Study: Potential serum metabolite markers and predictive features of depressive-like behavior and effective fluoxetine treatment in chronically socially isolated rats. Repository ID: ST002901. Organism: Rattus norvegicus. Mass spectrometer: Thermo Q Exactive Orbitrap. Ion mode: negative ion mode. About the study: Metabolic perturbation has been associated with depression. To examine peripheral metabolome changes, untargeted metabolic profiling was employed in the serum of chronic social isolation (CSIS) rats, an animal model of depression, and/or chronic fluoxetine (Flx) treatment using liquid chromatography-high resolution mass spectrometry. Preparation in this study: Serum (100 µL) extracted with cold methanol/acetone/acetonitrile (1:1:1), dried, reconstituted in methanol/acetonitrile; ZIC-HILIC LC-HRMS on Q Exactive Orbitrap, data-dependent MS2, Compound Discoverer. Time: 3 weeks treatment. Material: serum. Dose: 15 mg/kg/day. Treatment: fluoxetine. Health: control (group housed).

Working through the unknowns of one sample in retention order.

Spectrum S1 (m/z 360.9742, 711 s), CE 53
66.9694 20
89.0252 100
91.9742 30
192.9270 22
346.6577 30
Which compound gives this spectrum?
Reads as inorganic or metal-containing ion. (p = 0.65)

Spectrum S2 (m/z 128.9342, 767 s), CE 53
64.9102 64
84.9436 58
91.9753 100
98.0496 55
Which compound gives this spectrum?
Reads as inorganic or metal-containing ion. (p = 0.65) The spectrum may be mixed.

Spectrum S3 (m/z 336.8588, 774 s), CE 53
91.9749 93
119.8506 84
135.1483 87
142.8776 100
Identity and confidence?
Reads as inorganic or metal-containing ion. (p = 0.65)

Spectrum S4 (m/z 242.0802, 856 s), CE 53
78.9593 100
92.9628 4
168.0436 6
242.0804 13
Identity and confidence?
Ion C7H17NO6P-, likely [M-H]- of C7H18NO6P; structure open. Class: Organic phosphoric acids and derivatives. This scan alone may not settle the call. (p = 0.93).
Candidates for C7H18NO6P [M-H]-, with the chance of each: 0.30 CN(C)CCOP(=O)(O)OCC(O)CO; 0.70 other

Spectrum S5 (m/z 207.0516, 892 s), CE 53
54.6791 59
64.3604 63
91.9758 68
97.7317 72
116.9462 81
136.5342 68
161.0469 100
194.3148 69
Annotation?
Best ion formula, uncertain: C8H15O2S2-. Much of the strong signal is not assigned to this ion.

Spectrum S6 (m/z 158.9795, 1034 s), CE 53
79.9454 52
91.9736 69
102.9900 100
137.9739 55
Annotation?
Reads as inorganic or metal-containing ion. (p = 0.65)

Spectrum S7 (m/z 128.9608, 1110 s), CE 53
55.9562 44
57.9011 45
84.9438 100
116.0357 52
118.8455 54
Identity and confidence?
Reads as inorganic or metal-containing ion. (p = 0.65) The spectrum may be mixed.

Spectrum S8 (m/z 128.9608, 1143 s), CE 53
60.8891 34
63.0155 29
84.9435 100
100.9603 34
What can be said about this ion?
Reads as inorganic or metal-containing ion. (p = 0.65) The spectrum may be mixed.

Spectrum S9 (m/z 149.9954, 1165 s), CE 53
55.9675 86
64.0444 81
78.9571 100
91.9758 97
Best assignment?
Reads as inorganic or metal-containing ion. (p = 0.65)

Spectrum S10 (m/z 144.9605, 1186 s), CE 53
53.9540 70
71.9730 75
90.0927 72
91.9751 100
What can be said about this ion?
Reads as inorganic or metal-containing ion. (p = 0.65) The spectrum may be mixed.

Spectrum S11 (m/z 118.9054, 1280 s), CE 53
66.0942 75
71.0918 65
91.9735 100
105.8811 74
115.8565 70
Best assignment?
Reads as inorganic or metal-containing ion. (p = 0.65)

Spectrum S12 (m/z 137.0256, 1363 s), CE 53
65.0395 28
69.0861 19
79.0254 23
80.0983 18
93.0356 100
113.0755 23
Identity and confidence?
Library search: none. No formula scored well. Losses from the precursor: CO2 to 93.0356. The spectrum may be mixed.

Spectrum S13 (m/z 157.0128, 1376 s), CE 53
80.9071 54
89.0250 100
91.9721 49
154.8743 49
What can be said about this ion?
Reads as inorganic or metal-containing ion. (p = 0.65)

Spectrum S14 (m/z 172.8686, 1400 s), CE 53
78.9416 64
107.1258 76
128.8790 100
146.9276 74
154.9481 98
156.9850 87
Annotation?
Reads as inorganic or metal-containing ion. (p = 0.65)

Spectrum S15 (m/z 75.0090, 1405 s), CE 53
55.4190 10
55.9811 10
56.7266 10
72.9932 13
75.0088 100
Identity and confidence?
Ion C2H3O3-, likely [M-H]- of C2H4O3; structure open.
